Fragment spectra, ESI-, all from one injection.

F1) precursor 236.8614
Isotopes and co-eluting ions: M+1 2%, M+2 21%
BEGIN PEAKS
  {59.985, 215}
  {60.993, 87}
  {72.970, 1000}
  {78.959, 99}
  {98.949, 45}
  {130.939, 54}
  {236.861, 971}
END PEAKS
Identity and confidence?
Reads as inorganic or metal-containing ion. RT 1006 s. Energy setting: 40.

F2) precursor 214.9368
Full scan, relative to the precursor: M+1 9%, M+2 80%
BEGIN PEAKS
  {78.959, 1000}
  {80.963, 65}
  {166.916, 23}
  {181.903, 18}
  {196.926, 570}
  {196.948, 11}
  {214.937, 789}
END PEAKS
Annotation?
Reads as inorganic or metal-containing ion. RT 1007 s. Energy setting: 40.

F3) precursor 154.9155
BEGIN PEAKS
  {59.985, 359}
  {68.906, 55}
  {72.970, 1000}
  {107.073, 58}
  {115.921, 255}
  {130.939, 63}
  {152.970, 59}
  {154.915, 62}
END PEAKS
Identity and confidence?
Reads as inorganic or metal-containing ion. RT 1005 s. Energy setting: 40.

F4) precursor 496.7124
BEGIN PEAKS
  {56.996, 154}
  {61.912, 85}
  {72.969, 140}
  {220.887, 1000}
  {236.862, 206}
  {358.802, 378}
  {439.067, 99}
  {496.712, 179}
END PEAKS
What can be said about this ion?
Reads as inorganic or metal-containing ion. RT 1004 s. Energy setting: 40.

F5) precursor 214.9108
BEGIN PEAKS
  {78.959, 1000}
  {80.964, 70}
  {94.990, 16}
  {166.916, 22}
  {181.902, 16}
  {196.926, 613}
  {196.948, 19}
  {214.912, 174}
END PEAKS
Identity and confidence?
Reads as inorganic or metal-containing ion. The spectrum may be mixed. RT 1008 s. Energy setting: 40.

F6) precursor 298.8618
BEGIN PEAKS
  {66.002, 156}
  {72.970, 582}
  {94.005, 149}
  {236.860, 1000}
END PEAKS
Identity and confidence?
Reads as inorganic or metal-containing ion. RT 1007 s. Energy setting: 40.

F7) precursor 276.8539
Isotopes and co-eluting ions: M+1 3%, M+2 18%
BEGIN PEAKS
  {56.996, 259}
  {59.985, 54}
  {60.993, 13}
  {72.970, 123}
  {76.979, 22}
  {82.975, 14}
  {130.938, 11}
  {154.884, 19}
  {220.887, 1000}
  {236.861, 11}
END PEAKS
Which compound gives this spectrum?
Reads as inorganic or metal-containing ion. RT 1006 s. Energy setting: 40.

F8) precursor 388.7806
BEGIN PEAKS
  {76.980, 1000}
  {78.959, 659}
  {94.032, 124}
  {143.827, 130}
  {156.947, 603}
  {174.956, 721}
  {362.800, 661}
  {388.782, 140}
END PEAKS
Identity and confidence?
Reads as inorganic or metal-containing ion. The spectrum may be mixed. RT 1006 s. Energy setting: 40.

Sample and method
Instrument: Thermo Q Exactive HF-X Orbitrap
This injection: run type: pooled QC; method: negative ion data-dependent MS/MS; material: Blood (serum); chromatography: HILIC; SeQuant ZIC- pHILIC (150 x 2.1mm,5um)
Dataset: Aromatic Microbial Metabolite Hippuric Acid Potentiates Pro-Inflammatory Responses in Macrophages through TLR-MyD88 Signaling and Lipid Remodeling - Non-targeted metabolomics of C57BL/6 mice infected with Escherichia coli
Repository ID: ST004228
